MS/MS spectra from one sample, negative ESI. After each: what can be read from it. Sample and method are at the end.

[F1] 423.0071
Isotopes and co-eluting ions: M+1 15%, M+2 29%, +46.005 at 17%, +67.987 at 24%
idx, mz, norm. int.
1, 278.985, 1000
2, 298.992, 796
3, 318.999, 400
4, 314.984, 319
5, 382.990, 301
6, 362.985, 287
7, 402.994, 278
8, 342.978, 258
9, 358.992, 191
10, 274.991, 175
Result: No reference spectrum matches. No formula scored well. Neutral losses: C2H4O2 to 362.985, CH2O2 + H2O to 358.992. Observed at 6.4 min. Collision energy 40.

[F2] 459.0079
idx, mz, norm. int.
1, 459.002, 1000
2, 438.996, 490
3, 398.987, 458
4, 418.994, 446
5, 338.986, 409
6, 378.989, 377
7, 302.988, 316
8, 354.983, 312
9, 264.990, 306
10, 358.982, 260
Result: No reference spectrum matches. No formula scored well. Neutral losses: HF to 438.996, C2H4O2 to 398.987. The spectrum may be mixed. Observed at 6.5 min. Collision energy 40.

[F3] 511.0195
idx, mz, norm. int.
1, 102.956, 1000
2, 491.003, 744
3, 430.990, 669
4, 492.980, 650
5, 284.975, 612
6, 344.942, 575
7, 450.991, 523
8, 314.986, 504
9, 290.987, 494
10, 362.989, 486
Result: Likely inorganic or metal-containing ion. A better scan would help confirm this. Confidence 0.78. The spectrum may be mixed. Observed at 6.6 min. Collision energy 40.

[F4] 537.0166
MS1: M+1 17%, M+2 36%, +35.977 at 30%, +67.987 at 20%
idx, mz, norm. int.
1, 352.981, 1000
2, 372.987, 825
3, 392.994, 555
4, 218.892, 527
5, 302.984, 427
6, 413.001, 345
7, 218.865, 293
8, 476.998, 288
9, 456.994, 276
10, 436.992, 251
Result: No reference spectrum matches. No formula scored well. Neutral losses: C2H4O2 to 476.998. Observed at 6.7 min. Collision energy 40.

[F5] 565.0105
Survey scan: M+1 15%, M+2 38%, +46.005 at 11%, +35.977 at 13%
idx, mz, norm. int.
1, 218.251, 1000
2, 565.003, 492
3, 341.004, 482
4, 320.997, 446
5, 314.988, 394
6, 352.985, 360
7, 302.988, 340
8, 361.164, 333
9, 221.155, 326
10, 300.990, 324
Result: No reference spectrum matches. No formula scored well. Observed at 6.7 min. Collision energy 40.

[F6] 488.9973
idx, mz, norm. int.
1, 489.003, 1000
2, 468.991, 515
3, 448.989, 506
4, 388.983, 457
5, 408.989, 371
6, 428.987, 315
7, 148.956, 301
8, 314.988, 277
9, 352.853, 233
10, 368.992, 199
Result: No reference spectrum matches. No formula scored well. Neutral losses: HF to 468.991. The spectrum may be mixed. Observed at 6.7 min. Collision energy 40.

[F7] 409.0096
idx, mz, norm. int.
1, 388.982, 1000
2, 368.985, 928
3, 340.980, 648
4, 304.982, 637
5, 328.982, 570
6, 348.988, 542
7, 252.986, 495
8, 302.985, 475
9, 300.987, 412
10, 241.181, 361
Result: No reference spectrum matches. No formula scored well. Neutral losses: C2H4O2 to 348.988. The spectrum may be mixed. Observed at 6.7 min. Collision energy 40.

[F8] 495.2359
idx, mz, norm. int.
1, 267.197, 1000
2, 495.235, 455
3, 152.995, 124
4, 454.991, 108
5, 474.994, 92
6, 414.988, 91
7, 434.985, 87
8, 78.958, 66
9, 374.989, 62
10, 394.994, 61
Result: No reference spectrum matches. Ranked ion formulas (unconfirmed): C22H40O10P- 0.19. The spectrum may be mixed. Observed at 6.8 min. Collision energy 40.

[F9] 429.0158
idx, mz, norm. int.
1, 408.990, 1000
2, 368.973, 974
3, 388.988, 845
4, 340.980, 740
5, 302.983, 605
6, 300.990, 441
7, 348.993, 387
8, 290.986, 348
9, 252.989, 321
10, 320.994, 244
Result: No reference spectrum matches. Ranked ion formulas (unconfirmed): C10H15N4O11P2- 0.19. The spectrum may be mixed. Observed at 6.8 min. Collision energy 40.

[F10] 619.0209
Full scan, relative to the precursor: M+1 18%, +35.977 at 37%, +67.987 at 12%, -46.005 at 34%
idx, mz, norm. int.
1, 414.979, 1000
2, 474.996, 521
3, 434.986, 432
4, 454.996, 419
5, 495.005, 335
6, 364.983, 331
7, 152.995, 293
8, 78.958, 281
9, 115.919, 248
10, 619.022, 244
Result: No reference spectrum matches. Ranked ion formulas (unconfirmed): C18H20O22P- 0.19. Observed at 6.8 min. Collision energy 40.

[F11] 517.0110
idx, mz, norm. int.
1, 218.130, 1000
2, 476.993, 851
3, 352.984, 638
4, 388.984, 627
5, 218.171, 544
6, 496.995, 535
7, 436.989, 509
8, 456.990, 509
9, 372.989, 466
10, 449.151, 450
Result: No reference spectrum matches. No formula scored well. Neutral losses: C2H4O2 to 456.990. The spectrum may be mixed. Observed at 7.0 min. Collision energy 40.

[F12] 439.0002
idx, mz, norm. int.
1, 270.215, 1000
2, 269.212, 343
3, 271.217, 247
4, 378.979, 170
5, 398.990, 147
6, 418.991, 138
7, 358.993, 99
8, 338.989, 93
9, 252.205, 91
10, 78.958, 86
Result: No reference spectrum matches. No formula scored well. The spectrum may be mixed. Observed at 7.0 min. Collision energy 40.

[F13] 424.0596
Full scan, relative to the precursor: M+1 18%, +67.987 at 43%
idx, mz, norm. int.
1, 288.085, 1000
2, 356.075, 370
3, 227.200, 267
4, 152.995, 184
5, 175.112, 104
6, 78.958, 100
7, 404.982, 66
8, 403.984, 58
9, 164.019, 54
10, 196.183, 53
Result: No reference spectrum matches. Ranked ion formulas (unconfirmed): C21H15NO7P- 0.21; C14H19NO12P- 0.14. Observed at 7.2 min. Collision energy 40.

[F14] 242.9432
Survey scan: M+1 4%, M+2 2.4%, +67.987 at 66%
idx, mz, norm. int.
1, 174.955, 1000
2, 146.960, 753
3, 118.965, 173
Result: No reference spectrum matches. Ranked ion formulas (unconfirmed): C4H5O8P2- 0.15. Observed at 7.3 min. Collision energy 40.

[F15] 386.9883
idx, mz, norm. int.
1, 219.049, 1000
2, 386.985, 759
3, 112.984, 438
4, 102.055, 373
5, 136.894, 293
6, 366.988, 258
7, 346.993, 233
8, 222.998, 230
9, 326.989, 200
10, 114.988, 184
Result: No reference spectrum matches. Ranked ion formulas (unconfirmed): C14H12ClN2O5S2- 0.30. The spectrum may be mixed. Observed at 7.4 min. Collision energy 40.

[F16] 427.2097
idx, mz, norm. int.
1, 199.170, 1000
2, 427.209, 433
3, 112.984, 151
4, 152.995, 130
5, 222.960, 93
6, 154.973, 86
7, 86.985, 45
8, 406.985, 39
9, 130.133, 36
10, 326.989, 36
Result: Tentatively the lipid LPG 12:0 (C18H37O9P, [M-H]-). Confidence 0.78. The spectrum may be mixed. Observed at 7.5 min. Collision energy 40.
Peak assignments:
- 152.995 C3H6O5P-
- 154.973 C2H4O6P-
- 199.170 C12H23O2-
- 427.209 C18H36O9P- precursor

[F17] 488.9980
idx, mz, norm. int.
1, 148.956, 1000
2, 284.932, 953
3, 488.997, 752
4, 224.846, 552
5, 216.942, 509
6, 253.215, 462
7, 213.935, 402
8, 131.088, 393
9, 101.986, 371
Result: Likely inorganic or metal-containing ion. Confidence 0.65. The spectrum may be mixed. Observed at 7.5 min. Collision energy 40.

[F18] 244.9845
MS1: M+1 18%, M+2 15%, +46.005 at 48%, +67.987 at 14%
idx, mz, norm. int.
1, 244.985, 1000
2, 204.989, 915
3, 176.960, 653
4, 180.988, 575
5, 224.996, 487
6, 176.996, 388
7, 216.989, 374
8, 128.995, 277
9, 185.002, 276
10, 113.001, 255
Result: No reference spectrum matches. Ranked ion formulas (unconfirmed): C9H6ClO6- 0.17. Neutral losses: CO to 216.989. Observed at 7.6 min. Collision energy 40.

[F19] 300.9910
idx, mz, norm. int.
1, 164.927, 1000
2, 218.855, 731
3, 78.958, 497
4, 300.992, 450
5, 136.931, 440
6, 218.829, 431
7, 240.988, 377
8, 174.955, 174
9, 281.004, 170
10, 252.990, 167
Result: Likely inorganic or metal-containing ion. Confidence 0.65. The spectrum may be mixed. Observed at 7.7 min. Collision energy 40.

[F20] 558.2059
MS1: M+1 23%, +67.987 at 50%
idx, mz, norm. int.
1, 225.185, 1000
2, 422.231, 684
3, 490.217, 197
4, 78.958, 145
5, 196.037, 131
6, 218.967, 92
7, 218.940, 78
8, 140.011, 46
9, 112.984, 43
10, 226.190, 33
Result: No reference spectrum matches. Ranked ion formulas (unconfirmed): C25H37NO11P- 0.24; C20H37N3O13P- 0.09. Observed at 7.8 min. Collision energy 40.

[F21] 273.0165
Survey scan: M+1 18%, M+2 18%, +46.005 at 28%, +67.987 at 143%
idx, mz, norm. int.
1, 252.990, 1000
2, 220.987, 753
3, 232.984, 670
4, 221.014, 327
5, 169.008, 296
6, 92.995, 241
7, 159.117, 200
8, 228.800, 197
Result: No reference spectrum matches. Ranked ion formulas (unconfirmed): C9H9N2O6S- 0.15. Observed at 7.8 min. Collision energy 40.

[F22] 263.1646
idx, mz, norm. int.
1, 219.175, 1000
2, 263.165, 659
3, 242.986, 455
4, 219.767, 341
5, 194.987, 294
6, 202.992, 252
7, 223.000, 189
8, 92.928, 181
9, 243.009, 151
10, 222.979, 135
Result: C16H23O3-; most likely C16H24O3 as [M-H]-. No structure assigned. Much of the strong signal is not assigned to this ion. The spectrum may be mixed. Observed at 7.8 min. Collision energy 40.

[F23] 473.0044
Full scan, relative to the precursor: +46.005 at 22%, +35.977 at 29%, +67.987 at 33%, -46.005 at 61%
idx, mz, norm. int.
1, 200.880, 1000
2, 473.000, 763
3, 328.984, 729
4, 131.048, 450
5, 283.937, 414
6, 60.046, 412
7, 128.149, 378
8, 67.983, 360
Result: Likely inorganic or metal-containing ion. Confidence 0.65. Observed at 7.9 min. Collision energy 40.

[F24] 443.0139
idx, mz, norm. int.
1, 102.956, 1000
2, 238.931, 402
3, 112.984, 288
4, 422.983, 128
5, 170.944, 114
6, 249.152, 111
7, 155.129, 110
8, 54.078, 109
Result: Likely inorganic or metal-containing ion. Confidence 0.80. The spectrum may be mixed. Observed at 8.0 min. Collision energy 40.

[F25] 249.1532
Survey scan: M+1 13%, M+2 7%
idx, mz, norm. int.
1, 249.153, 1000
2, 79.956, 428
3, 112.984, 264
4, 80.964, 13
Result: Likely 1-dodecanesulfonic acid, CCCCCCCCCCCCS(=O)(=O)O or a close isomer (C12H26O3S, [M-H]-). Likely class: Organic sulfonic acids and derivatives. Confidence 0.71. Observed at 8.0 min. Collision energy 40.
Possible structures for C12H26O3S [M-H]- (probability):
- 1-dodecanesulfonic acid, CCCCCCCCCCCCS(=O)(=O)O (0.71)
- not listed (0.29)

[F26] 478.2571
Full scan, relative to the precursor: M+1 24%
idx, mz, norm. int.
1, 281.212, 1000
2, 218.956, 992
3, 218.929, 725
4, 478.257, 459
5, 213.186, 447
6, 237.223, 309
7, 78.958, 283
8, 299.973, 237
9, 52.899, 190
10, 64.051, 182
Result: Best ion formula, uncertain: C22H41NO8P-. A better scan would help confirm this. Observed at 8.0 min. Collision energy 40.

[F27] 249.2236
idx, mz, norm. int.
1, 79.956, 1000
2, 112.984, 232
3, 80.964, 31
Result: Best ion formula, uncertain: C17H29O-. This ion alone may not settle the call. The spectrum may be mixed. Observed at 8.0 min. Collision energy 40.

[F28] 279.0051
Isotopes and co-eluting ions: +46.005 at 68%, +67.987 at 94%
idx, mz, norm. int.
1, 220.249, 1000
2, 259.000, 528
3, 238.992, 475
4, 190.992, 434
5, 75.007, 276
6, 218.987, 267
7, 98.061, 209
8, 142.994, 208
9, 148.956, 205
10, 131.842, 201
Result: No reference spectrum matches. No formula scored well. Neutral losses: HF to 259.000. Observed at 8.1 min. Collision energy 40.

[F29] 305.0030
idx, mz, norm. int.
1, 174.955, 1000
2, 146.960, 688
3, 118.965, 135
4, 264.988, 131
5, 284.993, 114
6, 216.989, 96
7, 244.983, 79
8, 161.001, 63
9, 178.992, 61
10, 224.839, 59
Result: Likely inorganic or metal-containing ion. Confidence 0.80. The spectrum may be mixed. Observed at 8.1 min. Collision energy 40.

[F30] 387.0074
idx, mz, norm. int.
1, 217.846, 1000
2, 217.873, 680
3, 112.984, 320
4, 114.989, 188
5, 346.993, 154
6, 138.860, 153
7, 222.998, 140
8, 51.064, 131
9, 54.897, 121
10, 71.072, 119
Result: Likely inorganic or metal-containing ion. Confidence 0.65. The spectrum may be mixed. Observed at 8.2 min. Collision energy 40.

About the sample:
Organism or sample type: Edwardsiella tarda
Acquired on: Agilent 6470A
Material: Bacterial cells
Treatment: exogenous L-arginine
Strain: ATCC 15947
Medium: M9 minimal medium
Time: 5 h
This injection: sample source: Wild-type
Project: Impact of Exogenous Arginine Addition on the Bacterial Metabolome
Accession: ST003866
